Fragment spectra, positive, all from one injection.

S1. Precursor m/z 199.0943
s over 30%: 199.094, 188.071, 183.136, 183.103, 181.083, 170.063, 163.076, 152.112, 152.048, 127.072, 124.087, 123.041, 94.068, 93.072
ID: Tentative composition C8H16NaO4+. A better scan would help confirm this. Much of the strong signal is not assigned to this ion. tR 2.3 min.

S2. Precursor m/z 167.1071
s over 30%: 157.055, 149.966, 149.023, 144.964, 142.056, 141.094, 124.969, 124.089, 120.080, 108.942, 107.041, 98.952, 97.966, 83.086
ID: Fragments with one fitting formula: 83.086 C6H11+. No confident formula. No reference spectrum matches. tR 2.1 min.

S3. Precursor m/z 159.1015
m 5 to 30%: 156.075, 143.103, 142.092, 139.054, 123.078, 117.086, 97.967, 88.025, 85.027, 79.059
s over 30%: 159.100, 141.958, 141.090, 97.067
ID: The ion is C8H15O3+. tR 2.2 min.

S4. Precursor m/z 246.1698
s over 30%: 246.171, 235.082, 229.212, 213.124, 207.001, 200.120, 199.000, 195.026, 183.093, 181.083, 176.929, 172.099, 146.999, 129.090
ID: Tentative composition C12H24NO4+. Much of the strong signal is not assigned to this ion. tR 2.2 min.

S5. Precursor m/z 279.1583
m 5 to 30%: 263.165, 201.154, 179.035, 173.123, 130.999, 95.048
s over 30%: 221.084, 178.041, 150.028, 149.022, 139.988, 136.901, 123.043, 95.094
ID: The ion is C16H23O4+. A better scan would help confirm this. Much of the strong signal is not assigned to this ion. tR 2.2 min.

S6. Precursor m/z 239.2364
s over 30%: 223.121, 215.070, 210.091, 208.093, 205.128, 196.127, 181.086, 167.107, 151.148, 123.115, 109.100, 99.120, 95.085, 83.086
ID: Tentative composition C16H31O+. Much of the strong signal is not assigned to this ion. tR 2.1 min.

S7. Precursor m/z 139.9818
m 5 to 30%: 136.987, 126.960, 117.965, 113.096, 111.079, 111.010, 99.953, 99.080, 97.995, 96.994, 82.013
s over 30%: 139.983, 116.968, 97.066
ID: No confident formula. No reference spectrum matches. tR 2.2 min.

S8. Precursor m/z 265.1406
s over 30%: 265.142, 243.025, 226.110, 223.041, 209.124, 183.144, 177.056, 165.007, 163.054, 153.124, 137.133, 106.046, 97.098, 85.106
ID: Fragments with one fitting formula: 137.133 C10H17+. No confident formula. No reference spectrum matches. tR 2.1 min.

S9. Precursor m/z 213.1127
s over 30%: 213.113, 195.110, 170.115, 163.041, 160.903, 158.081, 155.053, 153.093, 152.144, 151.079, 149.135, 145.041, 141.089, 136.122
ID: Tentative composition C11H17O4+. A better scan would help confirm this. Much of the strong signal is not assigned to this ion. tR 2.3 min.

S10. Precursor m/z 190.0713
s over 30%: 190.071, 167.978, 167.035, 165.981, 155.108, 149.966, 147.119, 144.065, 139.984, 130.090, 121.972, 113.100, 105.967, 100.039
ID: Tentative composition C7H12NO5+. Much of the strong signal is not assigned to this ion. tR 2.1 min.

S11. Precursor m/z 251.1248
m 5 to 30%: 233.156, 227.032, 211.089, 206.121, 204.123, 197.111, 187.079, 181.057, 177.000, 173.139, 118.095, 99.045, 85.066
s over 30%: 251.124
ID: Tentative composition C12H20NaO4+. A better scan would help confirm this. Much of the strong signal is not assigned to this ion. tR 2.3 min.

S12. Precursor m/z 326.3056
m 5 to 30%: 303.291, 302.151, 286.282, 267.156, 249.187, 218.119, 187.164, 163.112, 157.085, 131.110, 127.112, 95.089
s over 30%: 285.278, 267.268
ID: The ion is C20H40NO2+. Much of the strong signal is not assigned to this ion. tR 2.1 min.

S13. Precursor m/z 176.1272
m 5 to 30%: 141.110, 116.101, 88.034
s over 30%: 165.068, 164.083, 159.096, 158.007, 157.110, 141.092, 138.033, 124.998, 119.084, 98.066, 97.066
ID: Tentative composition C8H18NO3+. A better scan would help confirm this. Much of the strong signal is not assigned to this ion. tR 2.2 min.

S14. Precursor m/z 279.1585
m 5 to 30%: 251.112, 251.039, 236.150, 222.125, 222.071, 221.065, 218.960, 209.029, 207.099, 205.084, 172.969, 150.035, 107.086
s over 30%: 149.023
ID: Tentative composition C16H23O4+. Much of the strong signal is not assigned to this ion. tR 2.1 min.

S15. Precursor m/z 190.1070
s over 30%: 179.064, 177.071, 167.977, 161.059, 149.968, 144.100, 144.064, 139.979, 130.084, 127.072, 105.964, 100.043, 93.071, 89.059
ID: Tentative composition C8H16NO4+. A better scan would help confirm this. Much of the strong signal is not assigned to this ion. tR 2.1 min.

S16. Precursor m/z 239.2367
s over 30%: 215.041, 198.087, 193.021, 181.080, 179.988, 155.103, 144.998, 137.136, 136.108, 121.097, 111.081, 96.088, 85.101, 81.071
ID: Tentative composition C16H31O+. Much of the strong signal is not assigned to this ion. tR 2.1 min.

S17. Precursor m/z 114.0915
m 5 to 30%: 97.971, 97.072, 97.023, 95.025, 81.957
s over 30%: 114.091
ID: The ion is C6H12NO+. tR 2.1 min.

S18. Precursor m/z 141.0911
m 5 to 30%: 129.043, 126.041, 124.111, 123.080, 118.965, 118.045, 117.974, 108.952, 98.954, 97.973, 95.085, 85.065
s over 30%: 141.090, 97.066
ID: The ion is C8H13O2+. tR 2.3 min.

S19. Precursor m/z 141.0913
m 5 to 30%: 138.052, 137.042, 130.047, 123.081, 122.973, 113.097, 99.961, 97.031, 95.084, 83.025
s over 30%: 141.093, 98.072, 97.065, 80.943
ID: Mass differences fit H2O to 123.081, CO to 113.097. Fragments with one fitting formula: 123.081 C8H11O+, 113.097 C7H13O+, 97.065 C6H9O+. No confident formula. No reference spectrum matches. tR 2.2 min.

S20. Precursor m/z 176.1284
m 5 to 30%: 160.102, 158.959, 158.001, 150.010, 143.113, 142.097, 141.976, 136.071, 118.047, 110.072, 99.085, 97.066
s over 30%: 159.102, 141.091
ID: The ion is C8H18NO3+. Much of the strong signal is not assigned to this ion. tR 2.3 min.

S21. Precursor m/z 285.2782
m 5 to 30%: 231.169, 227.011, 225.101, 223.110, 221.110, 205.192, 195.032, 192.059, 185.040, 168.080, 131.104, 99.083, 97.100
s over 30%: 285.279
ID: Tentative composition C18H37O2+. A better scan would help confirm this. Much of the strong signal is not assigned to this ion. tR 2.0 min.

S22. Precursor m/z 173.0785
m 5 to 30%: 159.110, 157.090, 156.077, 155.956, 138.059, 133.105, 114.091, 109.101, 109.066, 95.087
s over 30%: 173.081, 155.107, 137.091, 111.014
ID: No confident formula. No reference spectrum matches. tR 2.1 min.

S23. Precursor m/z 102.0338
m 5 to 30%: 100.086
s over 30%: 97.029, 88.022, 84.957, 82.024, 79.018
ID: No confident formula. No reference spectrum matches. tR 2.1 min.

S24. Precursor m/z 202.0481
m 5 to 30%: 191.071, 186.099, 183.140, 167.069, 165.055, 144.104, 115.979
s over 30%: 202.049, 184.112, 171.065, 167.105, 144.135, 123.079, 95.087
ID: No confident formula. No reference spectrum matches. tR 2.0 min.

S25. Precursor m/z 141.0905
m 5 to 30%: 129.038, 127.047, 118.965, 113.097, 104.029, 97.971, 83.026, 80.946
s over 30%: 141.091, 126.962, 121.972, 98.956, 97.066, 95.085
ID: Tentative composition C8H13O2+. tR 2.3 min.

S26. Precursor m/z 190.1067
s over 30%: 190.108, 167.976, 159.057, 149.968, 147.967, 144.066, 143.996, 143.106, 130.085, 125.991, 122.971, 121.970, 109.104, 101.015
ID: Tentative composition C8H16NO4+. A better scan would help confirm this. Much of the strong signal is not assigned to this ion. tR 2.1 min.

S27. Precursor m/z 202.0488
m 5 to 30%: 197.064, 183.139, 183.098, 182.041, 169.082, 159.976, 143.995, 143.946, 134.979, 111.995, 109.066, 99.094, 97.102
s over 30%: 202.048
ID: No confident formula. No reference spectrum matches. tR 2.2 min.

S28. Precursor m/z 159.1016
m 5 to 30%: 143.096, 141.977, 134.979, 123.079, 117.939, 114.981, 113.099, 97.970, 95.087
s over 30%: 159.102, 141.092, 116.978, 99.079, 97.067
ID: The ion is C8H15O3+. A better scan would help confirm this. Much of the strong signal is not assigned to this ion. tR 2.2 min.

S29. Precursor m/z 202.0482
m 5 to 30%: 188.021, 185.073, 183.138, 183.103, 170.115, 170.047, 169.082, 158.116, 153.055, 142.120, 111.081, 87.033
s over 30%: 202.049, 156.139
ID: No confident formula. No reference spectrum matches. tR 2.2 min.

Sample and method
Sample origin: Homo sapiens
Instrument: maXis
Preparation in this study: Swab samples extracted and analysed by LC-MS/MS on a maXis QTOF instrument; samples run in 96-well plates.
Sample: material: skin of right hand
Dataset: Amazon skin and environmental samples
Repository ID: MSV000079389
